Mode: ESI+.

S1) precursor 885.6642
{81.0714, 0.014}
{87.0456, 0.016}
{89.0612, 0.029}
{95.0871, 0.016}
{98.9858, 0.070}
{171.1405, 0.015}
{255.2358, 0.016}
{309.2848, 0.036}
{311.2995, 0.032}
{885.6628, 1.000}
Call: Tentative composition C48H94NaO12+. Another ion of the same compound would help confirm this. Eluted at 379 s.

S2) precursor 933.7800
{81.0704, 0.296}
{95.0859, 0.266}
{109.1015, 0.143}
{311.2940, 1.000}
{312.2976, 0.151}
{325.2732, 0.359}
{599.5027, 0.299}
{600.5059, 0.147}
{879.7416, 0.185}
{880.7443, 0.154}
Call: Small ions: 109.1015 C8H13+, 95.0859 C7H11+, 81.0704 C6H9+. Eluted at 380 s.

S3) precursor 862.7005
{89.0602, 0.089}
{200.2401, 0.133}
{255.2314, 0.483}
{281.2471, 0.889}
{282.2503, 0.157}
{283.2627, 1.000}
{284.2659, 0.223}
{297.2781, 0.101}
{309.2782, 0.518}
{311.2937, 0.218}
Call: Small ions: 89.0602 C4H9O2+. Eluted at 387 s.

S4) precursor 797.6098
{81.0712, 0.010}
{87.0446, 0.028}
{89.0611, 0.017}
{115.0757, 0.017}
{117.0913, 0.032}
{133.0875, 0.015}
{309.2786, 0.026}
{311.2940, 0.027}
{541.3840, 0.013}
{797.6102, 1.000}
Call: [M+Na]+ of C44H86O10; a weak lead is CCCCCCCCCCCCCCCCCC(=O)OCCOCCOCCOCCOCCOCCOCCOC(=O)CCCCCCCCCCC or something close to it. Class: Glycerolipids. Another ion of the same compound would help confirm this. Confidence 0.52. Eluted at 390 s.
Peak formulas, by exact mass: 797.6102 C44H86NaO10+ (precursor); 311.2940 C20H39O2+; 117.0913 C6H13O2+; 115.0757 C6H11O2+; 87.0446 C4H7O2+

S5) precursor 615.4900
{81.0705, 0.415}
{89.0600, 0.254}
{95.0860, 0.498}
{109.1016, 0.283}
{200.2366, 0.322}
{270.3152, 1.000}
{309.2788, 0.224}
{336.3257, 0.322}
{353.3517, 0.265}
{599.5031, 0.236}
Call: Small ions: 109.1016 C8H13+, 95.0860 C7H11+, 89.0600 C4H9O2+, 81.0705 C6H9+. Eluted at 393 s.

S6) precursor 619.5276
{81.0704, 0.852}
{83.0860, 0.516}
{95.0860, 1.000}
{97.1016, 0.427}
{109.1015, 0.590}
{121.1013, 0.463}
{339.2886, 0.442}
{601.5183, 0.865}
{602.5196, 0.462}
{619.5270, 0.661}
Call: C39H71O5+; most likely C39H70O5 as [M+H]+. No structure assigned. Confidence 0.80. Eluted at 398 s.
Peak formulas, by exact mass: 619.5270 C39H71O5+ (precursor); 601.5183 C39H69O4+ loss of H2O; 339.2886 C21H39O3+; 109.1015 C8H13+; 97.1016 C7H13+; 95.0860 C7H11+; 83.0860 C6H11+; 81.0704 C6H9+

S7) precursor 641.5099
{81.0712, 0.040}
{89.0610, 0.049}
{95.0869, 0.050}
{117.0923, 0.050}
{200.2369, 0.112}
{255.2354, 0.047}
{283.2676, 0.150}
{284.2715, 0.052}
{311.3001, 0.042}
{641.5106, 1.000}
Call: Ion formula C39H70NaO5+; adduct and structure open. Another ion of the same compound would help confirm this. Eluted at 411 s.

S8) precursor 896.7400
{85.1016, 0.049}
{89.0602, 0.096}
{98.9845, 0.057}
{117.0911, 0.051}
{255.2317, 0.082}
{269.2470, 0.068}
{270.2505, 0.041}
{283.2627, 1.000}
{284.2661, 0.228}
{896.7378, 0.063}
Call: [M+NH4]+ of C49H98O12; a weak lead is CCCCCCCCCCCCCCCC(=O)OCCOCCOCCOCCOCCOCCOCCOCCOCCOCCOCCCCCCCCCCCCC or something close to it. Confidence 0.68. Eluted at 412 s.
Peak formulas, by exact mass: 896.7378 C49H102NO12+ (precursor); 283.2627 C18H35O2+; 269.2470 C17H33O2+; 255.2317 C16H31O2+; 117.0911 C6H13O2+; 85.1016 C6H13+

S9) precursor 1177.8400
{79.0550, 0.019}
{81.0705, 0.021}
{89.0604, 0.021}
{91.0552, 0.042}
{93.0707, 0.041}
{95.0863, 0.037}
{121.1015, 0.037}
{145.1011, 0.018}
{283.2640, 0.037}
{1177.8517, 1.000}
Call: Small ions: 145.1011 C11H13+, 95.0863 C7H11+, 93.0707 C7H9+, 91.0552 C7H7+, 89.0604 C4H9O2+, 81.0705 C6H9+, 79.0550 C6H7+. Eluted at 422 s.

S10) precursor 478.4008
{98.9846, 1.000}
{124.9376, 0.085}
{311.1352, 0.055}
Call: Formula candidates: C26H57NO4P+, score 0.20. Eluted at 447 s.

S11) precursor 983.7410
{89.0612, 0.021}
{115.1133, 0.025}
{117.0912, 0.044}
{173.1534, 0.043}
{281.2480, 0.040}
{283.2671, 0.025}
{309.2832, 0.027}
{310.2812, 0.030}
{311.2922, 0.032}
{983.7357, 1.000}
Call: Small ions: 117.0912 C6H13O2+. Eluted at 456 s.

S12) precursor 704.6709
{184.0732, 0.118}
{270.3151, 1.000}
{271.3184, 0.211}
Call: Formula candidates: C49H86NO+, score 0.43. Eluted at 462 s.

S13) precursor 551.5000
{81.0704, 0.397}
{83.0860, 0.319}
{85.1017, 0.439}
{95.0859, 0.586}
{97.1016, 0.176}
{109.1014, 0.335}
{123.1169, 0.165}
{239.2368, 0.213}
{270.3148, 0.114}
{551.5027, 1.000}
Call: Ion formula C35H67O4+; adduct and structure open. Class: Glycerolipids. Confidence 1.00. Eluted at 464 s.
Peak formulas, by exact mass: 551.5027 C35H67O4+ (precursor); 239.2368 C16H31O+; 123.1169 C9H15+; 109.1014 C8H13+; 97.1016 C7H13+; 95.0859 C7H11+; 85.1017 C6H13+; 83.0860 C6H11+; 81.0704 C6H9+

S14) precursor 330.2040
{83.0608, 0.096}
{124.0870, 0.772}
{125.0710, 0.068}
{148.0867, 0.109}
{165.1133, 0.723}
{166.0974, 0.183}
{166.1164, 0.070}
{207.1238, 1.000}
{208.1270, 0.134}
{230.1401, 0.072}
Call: Small ions: 166.0974 C8H12N3O+, 124.0870 C6H10N3+, 83.0608 C4H7N2+. Eluted at 465 s.

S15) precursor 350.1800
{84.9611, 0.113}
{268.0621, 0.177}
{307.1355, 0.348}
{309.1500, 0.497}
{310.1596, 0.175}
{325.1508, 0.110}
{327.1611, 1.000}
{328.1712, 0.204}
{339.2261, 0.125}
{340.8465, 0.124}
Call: No annotation. Eluted at 472 s.

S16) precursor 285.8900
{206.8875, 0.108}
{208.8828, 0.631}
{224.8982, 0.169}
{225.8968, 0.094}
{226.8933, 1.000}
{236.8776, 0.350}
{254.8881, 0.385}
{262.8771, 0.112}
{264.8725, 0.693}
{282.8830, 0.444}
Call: Reads as inorganic or metal-containing ion. Confidence 0.80. Eluted at 472 s.

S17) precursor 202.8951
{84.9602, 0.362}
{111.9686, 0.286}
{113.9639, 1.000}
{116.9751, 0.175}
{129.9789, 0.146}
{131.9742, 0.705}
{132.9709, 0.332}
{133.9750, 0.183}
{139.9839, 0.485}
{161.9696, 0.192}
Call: Reads as inorganic or metal-containing ion. Confidence 0.65. Eluted at 474 s.

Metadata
Source: Homo sapiens
Mass spectrometer: Q Exactive
Preparation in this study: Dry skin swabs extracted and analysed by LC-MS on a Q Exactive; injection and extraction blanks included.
Run details: material: skin swab, left hip (dry swab); time: 14 days since placement; clinical group: post rupture
Title: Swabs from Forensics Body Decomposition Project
